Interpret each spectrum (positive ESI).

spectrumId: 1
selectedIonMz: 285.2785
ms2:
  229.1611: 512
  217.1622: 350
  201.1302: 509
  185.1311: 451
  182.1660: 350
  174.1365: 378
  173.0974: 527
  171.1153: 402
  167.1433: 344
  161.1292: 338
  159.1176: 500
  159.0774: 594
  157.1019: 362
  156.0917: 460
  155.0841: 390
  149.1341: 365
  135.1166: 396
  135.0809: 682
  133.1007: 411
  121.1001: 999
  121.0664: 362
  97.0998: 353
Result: Low-mass fragments fit 97.0998 C7H13+. RT = 2.8 min

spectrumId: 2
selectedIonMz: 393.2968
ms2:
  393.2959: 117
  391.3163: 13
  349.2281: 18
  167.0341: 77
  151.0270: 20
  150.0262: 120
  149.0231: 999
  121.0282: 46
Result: C22H42NaO4+; most likely C22H42O4 as [M+Na]+. No structure assigned. RT = 2.8 min

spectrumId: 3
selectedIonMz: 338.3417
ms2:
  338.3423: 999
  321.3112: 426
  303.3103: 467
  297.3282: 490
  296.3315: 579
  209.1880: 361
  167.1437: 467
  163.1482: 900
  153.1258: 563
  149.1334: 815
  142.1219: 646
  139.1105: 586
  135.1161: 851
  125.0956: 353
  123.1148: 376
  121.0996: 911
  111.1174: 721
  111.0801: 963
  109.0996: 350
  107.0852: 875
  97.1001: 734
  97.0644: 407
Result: A weak lead: FA 22:1 amide, C22H43NO, [M+H]+. RT = 3.0 min.
Fragment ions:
  97.0644 C6H9O+
  97.1001 C7H13+
  107.0852 C8H11+
  109.0996 C8H13+
  111.0801 C7H11O+
  111.1174 C8H15+
  121.0996 C9H13+
  125.0956 C8H13O+
  135.1161 C10H15+
  139.1105 C9H15O+
  142.1219 C8H16NO+
  149.1334 C11H17+
  153.1258 C10H17O+
  163.1482 C12H19+
  167.1437 C11H19O+
  209.1880 C14H25O+
  296.3315 C20H42N+ (C2H2O lost)
  338.3423 C22H44NO+ (precursor)

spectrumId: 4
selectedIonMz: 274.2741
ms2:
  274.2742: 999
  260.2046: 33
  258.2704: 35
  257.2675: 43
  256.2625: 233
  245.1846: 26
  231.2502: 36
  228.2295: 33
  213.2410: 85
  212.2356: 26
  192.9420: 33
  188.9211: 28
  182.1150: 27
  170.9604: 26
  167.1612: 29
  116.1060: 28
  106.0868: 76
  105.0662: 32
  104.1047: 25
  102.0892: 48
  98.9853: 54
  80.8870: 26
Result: Tentative composition C16H36NO2+. RT = 6.0 min

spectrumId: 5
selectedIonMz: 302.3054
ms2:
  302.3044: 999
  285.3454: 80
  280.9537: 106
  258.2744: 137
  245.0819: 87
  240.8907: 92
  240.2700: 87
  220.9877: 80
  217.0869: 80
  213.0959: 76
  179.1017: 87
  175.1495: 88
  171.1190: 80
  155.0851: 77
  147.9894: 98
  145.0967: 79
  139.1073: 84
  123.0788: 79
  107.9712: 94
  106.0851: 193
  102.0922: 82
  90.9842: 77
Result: Tentative composition C18H40NO2+. RT = 6.2 min

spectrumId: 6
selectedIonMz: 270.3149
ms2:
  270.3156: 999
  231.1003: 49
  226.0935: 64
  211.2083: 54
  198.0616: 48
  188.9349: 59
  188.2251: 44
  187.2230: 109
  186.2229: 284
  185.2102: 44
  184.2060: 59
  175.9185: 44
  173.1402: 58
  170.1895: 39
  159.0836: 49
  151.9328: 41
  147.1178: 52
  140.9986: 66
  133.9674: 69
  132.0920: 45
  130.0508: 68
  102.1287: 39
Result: Tentative composition C18H40N+. RT = 6.2 min

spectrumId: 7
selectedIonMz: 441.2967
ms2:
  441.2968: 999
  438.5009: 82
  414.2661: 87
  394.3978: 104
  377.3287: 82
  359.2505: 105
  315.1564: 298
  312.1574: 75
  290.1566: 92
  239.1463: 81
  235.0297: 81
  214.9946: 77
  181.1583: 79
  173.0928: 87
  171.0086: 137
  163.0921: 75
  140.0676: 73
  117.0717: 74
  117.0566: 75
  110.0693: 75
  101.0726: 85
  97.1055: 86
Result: Low-mass fragments fit 101.0726 C4H9N2O+. RT = 6.8 min

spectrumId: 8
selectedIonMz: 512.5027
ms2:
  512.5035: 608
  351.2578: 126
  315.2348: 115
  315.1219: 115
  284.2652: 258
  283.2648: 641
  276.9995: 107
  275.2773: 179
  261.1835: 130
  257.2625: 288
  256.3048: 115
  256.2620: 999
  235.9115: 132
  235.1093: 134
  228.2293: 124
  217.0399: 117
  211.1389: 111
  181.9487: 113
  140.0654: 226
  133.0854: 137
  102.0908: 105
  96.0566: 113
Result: Tentative composition C32H66NO3+. RT = 7.2 min

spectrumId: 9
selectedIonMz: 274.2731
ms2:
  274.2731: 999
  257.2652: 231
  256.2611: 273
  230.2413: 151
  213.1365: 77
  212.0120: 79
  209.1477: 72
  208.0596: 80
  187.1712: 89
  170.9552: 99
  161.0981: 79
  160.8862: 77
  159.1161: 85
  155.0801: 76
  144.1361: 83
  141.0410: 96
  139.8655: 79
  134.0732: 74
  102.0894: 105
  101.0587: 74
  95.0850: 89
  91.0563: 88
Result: Tentative composition C16H36NO2+. RT = 9.9 min

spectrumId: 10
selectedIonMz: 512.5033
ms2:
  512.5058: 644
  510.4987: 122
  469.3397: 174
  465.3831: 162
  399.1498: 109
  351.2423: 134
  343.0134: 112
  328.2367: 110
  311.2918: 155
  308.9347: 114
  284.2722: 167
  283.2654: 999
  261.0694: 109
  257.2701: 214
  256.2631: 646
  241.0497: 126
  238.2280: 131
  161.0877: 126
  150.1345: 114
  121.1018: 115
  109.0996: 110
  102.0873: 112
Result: Tentative composition C32H66NO3+. RT = 10.9 min.
Fragment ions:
  109.0996 C8H13+
  121.1018 C9H13+
  256.2631 C16H34NO+
  283.2654 C18H35O2+
  311.2918 C20H39O2+
  512.5058 C32H66NO3+ (precursor)

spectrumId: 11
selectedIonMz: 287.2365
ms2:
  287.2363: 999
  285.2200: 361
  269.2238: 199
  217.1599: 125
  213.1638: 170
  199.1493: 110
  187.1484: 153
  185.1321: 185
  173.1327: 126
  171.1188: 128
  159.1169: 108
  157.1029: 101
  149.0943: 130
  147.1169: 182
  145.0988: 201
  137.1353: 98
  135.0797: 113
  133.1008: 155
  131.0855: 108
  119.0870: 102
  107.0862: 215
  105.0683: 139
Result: Composition C20H31O+; not identified further. RT = 10.9 min.
Fragment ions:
  105.0683 C8H9+
  107.0862 C8H11+
  119.0870 C9H11+
  131.0855 C10H11+
  133.1008 C10H13+
  135.0797 C9H11O+
  147.1169 C11H15+
  149.0943 C10H13O+
  157.1029 C12H13+
  159.1169 C12H15+
  171.1188 C13H15+
  173.1327 C13H17+
  185.1321 C14H17+
  187.1484 C14H19+
  199.1493 C15H19+ (C5H12O lost)
  213.1638 C16H21+ (C4H10O lost)
  217.1599 C15H21O+ (C5H10 lost)
  269.2238 C20H29+ (H2O lost)
  287.2363 C20H31O+ (precursor)

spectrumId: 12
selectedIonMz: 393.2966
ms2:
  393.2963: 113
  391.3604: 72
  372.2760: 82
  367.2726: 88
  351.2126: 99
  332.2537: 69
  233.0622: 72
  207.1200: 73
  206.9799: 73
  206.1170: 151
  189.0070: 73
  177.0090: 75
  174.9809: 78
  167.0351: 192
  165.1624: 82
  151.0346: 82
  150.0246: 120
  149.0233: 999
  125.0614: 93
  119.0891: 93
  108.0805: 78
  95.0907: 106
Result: Tentative composition C22H42NaO4+. This scan alone may not settle the call. RT = 11.0 min

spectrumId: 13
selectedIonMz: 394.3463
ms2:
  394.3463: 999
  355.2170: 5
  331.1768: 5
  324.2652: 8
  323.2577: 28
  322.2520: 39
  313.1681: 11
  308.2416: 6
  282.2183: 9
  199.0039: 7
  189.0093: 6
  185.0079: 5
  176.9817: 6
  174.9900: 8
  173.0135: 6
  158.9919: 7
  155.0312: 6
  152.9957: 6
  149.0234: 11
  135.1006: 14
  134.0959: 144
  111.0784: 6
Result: Tentative composition C28H44N+. This spectrum alone may not be enough to confirm it. RT = 11.1 min.
Ranked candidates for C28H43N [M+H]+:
  DODPA, CC(C)(C)CC(C)(C)c1ccc(Nc2ccc(C(C)(C)CC(C)(C)C)cc2)cc1, p=25%
  not listed, p=75%
Fragment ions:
  134.0959 C9H12N+
  322.2520 C23H32N+ (C5H12 lost)
  324.2652 C23H34N+ (C5H10 lost)
  394.3463 C28H44N+ (precursor)

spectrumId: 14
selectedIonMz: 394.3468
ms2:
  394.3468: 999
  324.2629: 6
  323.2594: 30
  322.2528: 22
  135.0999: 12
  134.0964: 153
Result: C28H44N+; most likely C28H43N as [M+H]+. No structure assigned. RT = 11.1 min.
Ranked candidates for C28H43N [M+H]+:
  DODPA, CC(C)(C)CC(C)(C)c1ccc(Nc2ccc(C(C)(C)CC(C)(C)C)cc2)cc1, p=30%
  CCCCCC(C)(C)c1ccc(Nc2ccc(C(C)(C)CCCCC)cc2)cc1, p=12%
  CCC(C)(C)C(C)(C)c1ccc(Nc2ccc(C(C)(C)C(C)(C)CC)cc2)cc1, p=4%
  not listed, p=54%
Fragment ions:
  134.0964 C9H12N+
  322.2528 C23H32N+ (C5H12 lost)
  394.3468 C28H44N+ (precursor)

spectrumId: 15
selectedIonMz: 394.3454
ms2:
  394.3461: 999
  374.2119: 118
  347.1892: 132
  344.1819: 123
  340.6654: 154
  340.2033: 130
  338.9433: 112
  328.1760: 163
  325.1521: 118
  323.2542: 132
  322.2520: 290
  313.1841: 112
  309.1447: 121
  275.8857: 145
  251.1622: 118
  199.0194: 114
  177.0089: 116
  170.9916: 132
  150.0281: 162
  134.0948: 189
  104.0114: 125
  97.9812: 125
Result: Tentative composition C28H44N+. This spectrum alone may not be enough to confirm it. Much of the strong signal is not assigned to this ion. RT = 11.6 min

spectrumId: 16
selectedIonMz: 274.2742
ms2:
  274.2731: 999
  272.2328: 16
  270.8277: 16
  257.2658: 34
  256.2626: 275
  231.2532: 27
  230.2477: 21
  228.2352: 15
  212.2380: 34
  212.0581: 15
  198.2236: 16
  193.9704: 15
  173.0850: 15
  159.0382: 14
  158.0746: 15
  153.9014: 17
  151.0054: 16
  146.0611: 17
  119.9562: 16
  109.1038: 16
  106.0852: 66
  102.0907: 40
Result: C16H36NO2+; most likely C16H35NO2 as [M+H]+. No structure assigned. RT = 14.0 min.
Ranked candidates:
  Palmitic acid, CCCCCCCCCCCCCCCC(=O)O as [M+NH4]+, p=9%
  Lauryldiethanolamine, CCCCCCCCCCCCN(CCO)CCO as [M+H]+, p=7%
  not listed, p=84%
Fragment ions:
  102.0907 C5H12NO+
  106.0852 C4H12NO2+
  198.2236 C13H28N+ (C3H8O2 lost)
  212.2380 C14H30N+ (C2H6O2 lost)
  230.2477 C14H32NO+ (C2H4O lost)
  256.2626 C16H34NO+ (H2O lost)
  274.2731 C16H36NO2+ (precursor)

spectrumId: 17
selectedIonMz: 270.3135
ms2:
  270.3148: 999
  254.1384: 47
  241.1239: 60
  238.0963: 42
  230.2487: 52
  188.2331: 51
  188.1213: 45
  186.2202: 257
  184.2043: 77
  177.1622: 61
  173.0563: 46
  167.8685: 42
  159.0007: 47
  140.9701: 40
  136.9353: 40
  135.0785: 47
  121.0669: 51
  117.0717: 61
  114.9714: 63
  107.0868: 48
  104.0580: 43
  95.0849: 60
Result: Tentative composition C18H40N+. This scan alone may not settle the call. RT = 14.2 min

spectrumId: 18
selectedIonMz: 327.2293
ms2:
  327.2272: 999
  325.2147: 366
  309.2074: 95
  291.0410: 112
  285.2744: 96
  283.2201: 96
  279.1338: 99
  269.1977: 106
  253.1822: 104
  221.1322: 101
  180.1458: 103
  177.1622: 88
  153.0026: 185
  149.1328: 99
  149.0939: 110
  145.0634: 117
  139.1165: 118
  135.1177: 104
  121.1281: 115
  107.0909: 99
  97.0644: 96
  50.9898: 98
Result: Low-mass fragments fit 135.1177 C10H15+. RT = 14.6 min

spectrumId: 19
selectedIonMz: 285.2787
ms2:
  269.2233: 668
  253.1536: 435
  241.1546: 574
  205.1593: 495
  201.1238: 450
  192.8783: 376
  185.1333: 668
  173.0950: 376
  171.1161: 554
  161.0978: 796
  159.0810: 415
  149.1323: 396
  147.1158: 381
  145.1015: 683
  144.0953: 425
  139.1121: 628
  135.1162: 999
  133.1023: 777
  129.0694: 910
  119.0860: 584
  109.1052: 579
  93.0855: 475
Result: Tentative composition C18H37O2+. This scan alone may not settle the call. Much of the strong signal is not assigned to this ion. RT = 14.8 min

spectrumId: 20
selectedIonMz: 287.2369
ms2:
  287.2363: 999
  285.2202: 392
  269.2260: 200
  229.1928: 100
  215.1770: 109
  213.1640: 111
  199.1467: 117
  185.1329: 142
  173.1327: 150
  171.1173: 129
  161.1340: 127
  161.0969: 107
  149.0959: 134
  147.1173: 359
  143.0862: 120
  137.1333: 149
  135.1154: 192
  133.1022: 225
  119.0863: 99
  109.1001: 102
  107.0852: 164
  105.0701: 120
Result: Composition C20H31O+; not identified further. RT = 14.9 min.
Fragment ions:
  105.0701 C8H9+
  107.0852 C8H11+
  109.1001 C8H13+
  119.0863 C9H11+
  133.1022 C10H13+
  135.1154 C10H15+
  137.1333 C10H17+
  143.0862 C11H11+
  147.1173 C11H15+
  149.0959 C10H13O+
  161.0969 C11H13O+
  161.1340 C12H17+
  171.1173 C13H15+
  173.1327 C13H17+
  185.1329 C14H17+
  199.1467 C15H19+ (C5H12O lost)
  213.1640 C16H21+ (C4H10O lost)
  229.1928 C17H25+ (C3H6O lost)
  269.2260 C20H29+ (H2O lost)
  287.2363 C20H31O+ (precursor)

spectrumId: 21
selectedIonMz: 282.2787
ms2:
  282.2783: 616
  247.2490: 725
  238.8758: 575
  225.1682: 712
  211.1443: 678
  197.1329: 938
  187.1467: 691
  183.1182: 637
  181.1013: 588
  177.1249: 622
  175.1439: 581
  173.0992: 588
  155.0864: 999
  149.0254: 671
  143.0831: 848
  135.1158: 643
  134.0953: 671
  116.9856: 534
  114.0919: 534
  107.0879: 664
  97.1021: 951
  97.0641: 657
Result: Tentative composition C18H36NO+. Much of the strong signal is not assigned to this ion. RT = 14.9 min

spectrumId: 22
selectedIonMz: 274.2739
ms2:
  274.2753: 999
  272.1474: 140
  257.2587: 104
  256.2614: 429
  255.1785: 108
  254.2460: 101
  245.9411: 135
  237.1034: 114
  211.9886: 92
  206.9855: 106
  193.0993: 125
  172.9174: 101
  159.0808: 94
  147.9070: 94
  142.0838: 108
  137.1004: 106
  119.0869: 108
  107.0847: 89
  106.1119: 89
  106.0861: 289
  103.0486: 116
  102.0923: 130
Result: Tentative composition C16H36NO2+. RT = 17.9 min

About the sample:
MS platform: maXis
Run type: blank
Data set: Cave Bacteria Metabolic Profiling
